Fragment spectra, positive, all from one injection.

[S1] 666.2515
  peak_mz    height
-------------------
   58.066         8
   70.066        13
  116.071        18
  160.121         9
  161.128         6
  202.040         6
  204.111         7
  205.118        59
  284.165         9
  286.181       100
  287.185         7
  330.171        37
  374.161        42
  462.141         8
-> Low-mass fragments fit 116.071 C5H10NO2+, 70.066 C4H8N+. No formula scored well. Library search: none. Retention time: 59 s.

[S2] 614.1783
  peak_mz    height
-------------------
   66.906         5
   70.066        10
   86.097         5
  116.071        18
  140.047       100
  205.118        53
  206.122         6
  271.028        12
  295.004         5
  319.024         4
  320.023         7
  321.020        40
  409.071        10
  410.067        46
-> Low-mass fragments fit 116.071 C5H10NO2+, 86.097 C5H12N+, 70.066 C4H8N+. No formula scored well. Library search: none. Retention time: 59 s.

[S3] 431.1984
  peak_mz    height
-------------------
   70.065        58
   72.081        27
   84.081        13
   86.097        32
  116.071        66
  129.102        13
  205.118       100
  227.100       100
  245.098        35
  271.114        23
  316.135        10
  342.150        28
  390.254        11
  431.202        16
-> Low-mass fragments fit 129.102 C6H13N2O+, 116.071 C5H10NO2+, 86.097 C5H12N+, 84.081 C5H10N+, 72.081 C4H10N+, 70.065 C4H8N+. No formula scored well. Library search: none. Retention time: 59 s.

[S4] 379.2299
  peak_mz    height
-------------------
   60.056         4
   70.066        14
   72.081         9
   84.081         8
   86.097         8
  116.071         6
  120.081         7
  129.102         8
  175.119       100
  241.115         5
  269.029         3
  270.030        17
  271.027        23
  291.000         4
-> Low-mass fragments fit 129.102 C6H13N2O+, 120.081 C8H10N+, 116.071 C5H10NO2+, 86.097 C5H12N+, 84.081 C5H10N+, 72.081 C4H10N+, 70.066 C4H8N+. Formula candidates: C14H31N6O6+ (66% of fragment height). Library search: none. Retention time: 59 s.

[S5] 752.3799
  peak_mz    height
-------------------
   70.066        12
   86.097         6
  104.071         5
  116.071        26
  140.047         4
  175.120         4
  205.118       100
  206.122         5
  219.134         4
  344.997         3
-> Low-mass fragments fit 116.071 C5H10NO2+, 86.097 C5H12N+, 70.066 C4H8N+. No formula scored well. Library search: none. Retention time: 59 s.

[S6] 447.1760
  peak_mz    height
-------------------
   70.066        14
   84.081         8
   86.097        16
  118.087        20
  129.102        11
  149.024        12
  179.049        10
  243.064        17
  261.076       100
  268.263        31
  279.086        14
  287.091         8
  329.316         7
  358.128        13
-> Low-mass fragments fit 129.102 C6H13N2O+, 118.087 C5H12NO2+, 86.097 C5H12N+, 84.081 C5H10N+, 70.066 C4H8N+. No formula scored well. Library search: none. Retention time: 60 s.

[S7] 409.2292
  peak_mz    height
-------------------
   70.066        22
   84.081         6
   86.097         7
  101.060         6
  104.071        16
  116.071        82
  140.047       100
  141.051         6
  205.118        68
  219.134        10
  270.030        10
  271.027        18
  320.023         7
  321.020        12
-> Possibly a dimer of the ion at 205.118. Low-mass fragments fit 116.071 C5H10NO2+, 104.071 C4H10NO2+, 101.060 C5H9O2+, 86.097 C5H12N+, 84.081 C5H10N+, 70.066 C4H8N+. No formula scored well. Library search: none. Retention time: 61 s.

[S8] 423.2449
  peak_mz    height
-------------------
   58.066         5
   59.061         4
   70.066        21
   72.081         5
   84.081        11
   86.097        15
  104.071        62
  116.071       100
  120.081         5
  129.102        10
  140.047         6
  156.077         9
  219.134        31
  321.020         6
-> Low-mass fragments fit 156.077 C6H10N3O2+, 129.102 C6H13N2O+, 120.081 C8H10N+, 116.071 C5H10NO2+, 104.071 C4H10NO2+, 86.097 C5H12N+, 84.081 C5H10N+, 70.066 C4H8N+. No formula scored well. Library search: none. Retention time: 61 s.

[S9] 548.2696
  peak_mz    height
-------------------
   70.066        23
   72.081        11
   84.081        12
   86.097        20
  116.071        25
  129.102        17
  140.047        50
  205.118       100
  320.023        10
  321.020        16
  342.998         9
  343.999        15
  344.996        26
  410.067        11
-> Low-mass fragments fit 129.102 C6H13N2O+, 116.071 C5H10NO2+, 86.097 C5H12N+, 84.081 C5H10N+, 72.081 C4H10N+, 70.066 C4H8N+. No formula scored well. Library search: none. Retention time: 61 s.

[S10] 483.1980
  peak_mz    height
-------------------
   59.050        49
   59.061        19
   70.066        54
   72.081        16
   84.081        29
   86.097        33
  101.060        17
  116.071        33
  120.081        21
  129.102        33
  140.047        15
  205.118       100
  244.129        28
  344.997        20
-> Low-mass fragments fit 129.102 C6H13N2O+, 120.081 C8H10N+, 116.071 C5H10NO2+, 101.060 C5H9O2+, 86.097 C5H12N+, 84.081 C5H10N+, 72.081 C4H10N+, 70.066 C4H8N+. No formula scored well. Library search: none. Retention time: 61 s.

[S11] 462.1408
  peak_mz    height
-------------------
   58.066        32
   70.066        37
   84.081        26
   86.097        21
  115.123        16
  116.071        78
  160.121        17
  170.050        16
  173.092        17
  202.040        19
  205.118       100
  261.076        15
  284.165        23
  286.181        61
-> Low-mass fragments fit 173.092 C7H13N2O3+, 116.071 C5H10NO2+, 115.123 C6H15N2+, 86.097 C5H12N+, 84.081 C5H10N+, 70.066 C4H8N+. No formula scored well. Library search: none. Retention time: 64 s.

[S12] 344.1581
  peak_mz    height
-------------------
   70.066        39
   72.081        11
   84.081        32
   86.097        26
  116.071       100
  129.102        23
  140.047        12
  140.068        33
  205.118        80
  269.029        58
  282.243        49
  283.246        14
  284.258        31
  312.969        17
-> Low-mass fragments fit 129.102 C6H13N2O+, 116.071 C5H10NO2+, 86.097 C5H12N+, 84.081 C5H10N+, 72.081 C4H10N+, 70.066 C4H8N+. No formula scored well. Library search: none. Retention time: 67 s.

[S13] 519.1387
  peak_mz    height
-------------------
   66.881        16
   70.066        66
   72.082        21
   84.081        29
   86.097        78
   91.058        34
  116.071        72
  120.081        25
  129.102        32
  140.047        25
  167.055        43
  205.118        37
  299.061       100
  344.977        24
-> Reads as metal adduct ion. Retention time: 67 s.

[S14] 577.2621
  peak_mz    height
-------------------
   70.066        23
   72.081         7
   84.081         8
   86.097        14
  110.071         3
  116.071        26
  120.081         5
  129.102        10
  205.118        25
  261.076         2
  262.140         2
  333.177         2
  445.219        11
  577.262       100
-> Low-mass fragments fit 129.102 C6H13N2O+, 120.081 C8H10N+, 116.071 C5H10NO2+, 110.071 C5H8N3+, 86.097 C5H12N+, 84.081 C5H10N+, 72.081 C4H10N+, 70.066 C4H8N+. No formula scored well. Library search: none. Retention time: 68 s.

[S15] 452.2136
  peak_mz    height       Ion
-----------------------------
   70.066        45  C4H8N+
   72.081        14 C4H10N+
   84.045         9 C4H6NO+
   84.081        29 C5H10N+
   86.097        28 C5H12N+
   99.044         9 C5H7O2+
  116.071        14 C5H10NO2+
  120.081       100 C8H10N+
  129.102        32 C6H13N2O+
  130.050        25 C5H8NO3+
  147.076        76 C5H11N2O3+
  159.113        46 C7H15N2O2+
  277.119        10 C14H17N2O4+ (loss of C6H13N3O3)
  294.145        27 C14H20N3O4+ (loss of C6H10N2O3)
-> C20H30N5O7+; most likely C20H29N5O7 as [M+H]+. No structure assigned. Retention time: 68 s.

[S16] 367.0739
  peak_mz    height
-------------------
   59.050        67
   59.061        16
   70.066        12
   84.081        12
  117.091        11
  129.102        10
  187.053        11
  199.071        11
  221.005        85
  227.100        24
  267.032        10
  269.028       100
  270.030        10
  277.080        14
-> Low-mass fragments fit 129.102 C6H13N2O+, 117.091 C6H13O2+, 84.081 C5H10N+, 70.066 C4H8N+. No formula scored well. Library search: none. Retention time: 68 s.

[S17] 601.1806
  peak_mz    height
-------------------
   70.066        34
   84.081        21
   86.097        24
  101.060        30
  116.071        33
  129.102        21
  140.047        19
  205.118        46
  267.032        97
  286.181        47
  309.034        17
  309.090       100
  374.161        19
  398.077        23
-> Low-mass fragments fit 129.102 C6H13N2O+, 116.071 C5H10NO2+, 101.060 C5H9O2+, 86.097 C5H12N+, 84.081 C5H10N+, 70.066 C4H8N+. No formula scored well. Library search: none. Retention time: 68 s.

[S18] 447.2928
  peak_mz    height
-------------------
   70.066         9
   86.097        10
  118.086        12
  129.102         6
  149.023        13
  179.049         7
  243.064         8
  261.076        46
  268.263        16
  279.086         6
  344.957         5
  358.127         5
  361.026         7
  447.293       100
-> Low-mass fragments fit 129.102 C6H13N2O+, 118.086 C5H12NO2+, 86.097 C5H12N+, 70.066 C4H8N+. No formula scored well. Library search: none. Retention time: 70 s.

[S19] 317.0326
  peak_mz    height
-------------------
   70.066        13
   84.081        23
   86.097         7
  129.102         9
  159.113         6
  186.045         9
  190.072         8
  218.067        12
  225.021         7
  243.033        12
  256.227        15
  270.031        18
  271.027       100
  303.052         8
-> Neutral losses: CH2O2 to 271.027, C2H2O3 to 243.033. Low-mass fragments fit 86.097 C5H12N+, 84.081 C5H10N+, 70.066 C4H8N+. No formula scored well. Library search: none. Retention time: 71 s.

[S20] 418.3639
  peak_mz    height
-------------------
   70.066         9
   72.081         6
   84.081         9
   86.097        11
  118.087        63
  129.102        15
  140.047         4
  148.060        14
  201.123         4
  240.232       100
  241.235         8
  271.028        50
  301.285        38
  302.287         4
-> Low-mass fragments fit 129.102 C6H13N2O+, 118.087 C5H12NO2+, 86.097 C5H12N+, 84.081 C5H10N+, 72.081 C4H10N+, 70.066 C4H8N+. No formula scored well. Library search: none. Retention time: 71 s.

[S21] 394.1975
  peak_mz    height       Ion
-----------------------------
   70.066        29  C4H8N+
   84.081        17 C5H10N+
   86.097        31 C5H12N+
  104.071        69 C4H10NO2+
  116.071       100 C5H10NO2+
  120.081        25 C8H10N+
  129.102        16 C6H13N2O+
  148.060        25 C5H10NO4+
  157.061        38 C6H9N2O3+
  173.021        16
  175.119        27
  219.134        32 C9H19N2O4+ (loss of C10H9NO2)
  235.108        41 C12H15N2O3+ (loss of C7H13NO3)
  269.028        18
-> Ion formula probably C19H28N3O6+. This spectrum alone may not be enough to confirm it. Retention time: 71 s.
Chance of each structure for C19H27N3O6 [M+H]+: 0.11 Ile-Asp-Phe, CCC(C)C(N)C(=O)NC(CC(=O)O)C(=O)NC(Cc1ccccc1)C(=O)O | 0.06 Leu-Asp-Phe, CC(C)CC(N)C(=O)NC(CC(=O)O)C(=O)NC(Cc1ccccc1)C(=O)O | 0.83 not listed

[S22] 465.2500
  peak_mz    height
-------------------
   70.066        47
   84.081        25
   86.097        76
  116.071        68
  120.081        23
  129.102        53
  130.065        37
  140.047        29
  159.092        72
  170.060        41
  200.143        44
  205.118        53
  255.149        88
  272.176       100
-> Low-mass fragments fit 130.065 C9H8N+, 129.102 C6H13N2O+, 120.081 C8H10N+, 116.071 C5H10NO2+, 86.097 C5H12N+, 84.081 C5H10N+, 70.066 C4H8N+. No formula scored well. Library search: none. Retention time: 73 s.

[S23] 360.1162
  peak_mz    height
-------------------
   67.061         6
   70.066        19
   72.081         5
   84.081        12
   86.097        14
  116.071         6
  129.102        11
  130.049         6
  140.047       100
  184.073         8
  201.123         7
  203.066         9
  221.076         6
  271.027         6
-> Low-mass fragments fit 129.102 C6H13N2O+, 116.071 C5H10NO2+, 86.097 C5H12N+, 84.081 C5H10N+, 72.081 C4H10N+, 70.066 C4H8N+. No formula scored well. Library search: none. Retention time: 73 s.

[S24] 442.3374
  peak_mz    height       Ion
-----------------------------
   59.050       100  C3H7O+
   70.066        22
   84.081        18
   86.097        18
  116.071        14
  117.091        31 C6H13O2+
  120.081        13
  127.033        21
  129.102        15
  168.077        15
  175.119        29
  205.118        24
  252.945        15
  340.960        36
-> Ion formula probably C21H48NO8+. Retention time: 74 s.

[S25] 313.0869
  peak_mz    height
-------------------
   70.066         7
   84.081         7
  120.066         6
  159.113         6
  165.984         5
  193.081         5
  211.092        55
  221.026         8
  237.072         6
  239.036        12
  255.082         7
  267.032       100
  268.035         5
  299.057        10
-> Low-mass fragments fit 159.113 C7H15N2O2+, 120.066 C4H10NO3+, 84.081 C5H10N+, 70.066 C4H8N+. No formula scored well. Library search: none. Retention time: 74 s.

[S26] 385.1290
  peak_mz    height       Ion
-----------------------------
   59.050        43  C3H7O+
   59.061        41 C2H7N2+
   70.066        20  C4H8N+
   84.081        10 C5H10N+
   86.097        11 C5H12N+
  117.091        13 C6H13O2+
  129.102         8 C6H13N2O+
  129.139        14 C7H17N2+
  134.027        73 C4H8NO2S+
  136.062        71
  140.047         9
  252.073        10 C9H10N5O4+ (loss of C5H11NOS)
  267.032       100 C10H9N3O4S+•
  311.305         9
-> Tentatively S-adenosylhomocysteine, Nc1ncnc2c1ncn2C1OC(CSCCC(N)C(=O)O)C(O)C1O (C14H20N6O5S, [M+H]+). Retention time: 76 s.
Chance of each structure for C14H20N6O5S [M+H]+: 0.60 S-adenosylhomocysteine, Nc1ncnc2c1ncn2C1OC(CSCCC(N)C(=O)O)C(O)C1O | 0.40 not listed

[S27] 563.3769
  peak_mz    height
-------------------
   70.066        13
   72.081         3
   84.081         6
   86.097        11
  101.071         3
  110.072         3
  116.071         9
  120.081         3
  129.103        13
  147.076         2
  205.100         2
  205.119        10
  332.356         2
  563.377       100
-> Low-mass fragments fit 129.103 C6H13N2O+, 120.081 C8H10N+, 116.071 C5H10NO2+, 110.072 C5H8N3+, 101.071 C4H9N2O+, 86.097 C5H12N+, 84.081 C5H10N+, 72.081 C4H10N+, 70.066 C4H8N+. No formula scored well. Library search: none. Retention time: 78 s.

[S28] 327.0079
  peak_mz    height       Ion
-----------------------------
   72.081         4
   98.985       100
  174.992        13
  238.216         7
  267.031        10 C7H18Cl2O4P+ (loss of C2HCl)
  269.028         4
  309.290         4
-> Ion formula probably C9H19Cl3O4P+. A better scan would help confirm this. Retention time: 79 s.
Chance of each structure for C9H18Cl3O4P [M+H]+: 0.26 Tris(1-chloro-2-propyl)phosphate, CC(CCl)OP(=O)(OC(C)CCl)OC(C)CCl | 0.09 Tris(2-chloropropyl) phosphate, CC(Cl)COP(=O)(OCC(C)Cl)OCC(C)Cl | 0.65 not listed

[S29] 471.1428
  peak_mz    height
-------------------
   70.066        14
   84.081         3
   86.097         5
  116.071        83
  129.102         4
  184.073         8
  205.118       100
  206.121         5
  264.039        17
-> Low-mass fragments fit 116.071 C5H10NO2+, 86.097 C5H12N+, 70.066 C4H8N+. No formula scored well. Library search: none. Retention time: 79 s.

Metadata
Organism or sample type: Bathymodiolus brooksi
Instrument: Q Exactive
Preparation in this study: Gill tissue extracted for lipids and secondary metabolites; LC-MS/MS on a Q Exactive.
Sample: material: gill tissue
Project: Bathymodiolus comp
